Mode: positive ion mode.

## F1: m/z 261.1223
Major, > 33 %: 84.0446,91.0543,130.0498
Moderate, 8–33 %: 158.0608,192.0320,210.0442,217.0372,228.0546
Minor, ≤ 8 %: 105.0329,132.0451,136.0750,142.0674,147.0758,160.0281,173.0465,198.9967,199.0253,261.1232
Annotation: Ranked ion formulas (unconfirmed): C14H17N2O3+ 0.73. Under C14H17N2O3+: fragments: 158.0608 C10H8NO+, 147.0758 C5H11N2O3+, 136.0750 C8H10NO+, 132.0451 C8H6NO+, 130.0498 C5H8NO3+, 105.0329 C7H5O+, 91.0543 C7H7+, 84.0446 C4H6NO+. Retention 103 s.

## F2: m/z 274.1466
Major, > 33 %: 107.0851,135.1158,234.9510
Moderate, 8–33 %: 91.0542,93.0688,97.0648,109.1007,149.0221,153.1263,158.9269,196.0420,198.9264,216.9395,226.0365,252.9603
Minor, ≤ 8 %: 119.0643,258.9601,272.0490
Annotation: Ion formula probably C13H24NO3S+. Retention 127 s.
Peak formulas, by exact mass: 91.0542 C7H7+; 93.0688 C7H9+; 97.0648 C6H9O+; 107.0851 C8H11+; 109.1007 C8H13+; 135.1158 C10H15+; 153.1263 C10H17O+

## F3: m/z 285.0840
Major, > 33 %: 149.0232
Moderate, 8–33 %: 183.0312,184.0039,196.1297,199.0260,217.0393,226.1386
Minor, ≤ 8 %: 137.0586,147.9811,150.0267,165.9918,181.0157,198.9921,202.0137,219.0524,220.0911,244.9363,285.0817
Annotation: Ion C13H14N2NaO4+, likely [M+Na]+ of C13H14N2O4; structure open. This ion alone may not settle the call. Retention 135 s.
Peak formulas, by exact mass: 137.0586 C8H9O2+; 149.0232 C8H5O3+; 285.0817 C13H14N2NaO4+ (precursor)

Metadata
Source: Homo sapiens
MS platform: impact
Material: Urine
Clinical group: type 1 diabetes
Method: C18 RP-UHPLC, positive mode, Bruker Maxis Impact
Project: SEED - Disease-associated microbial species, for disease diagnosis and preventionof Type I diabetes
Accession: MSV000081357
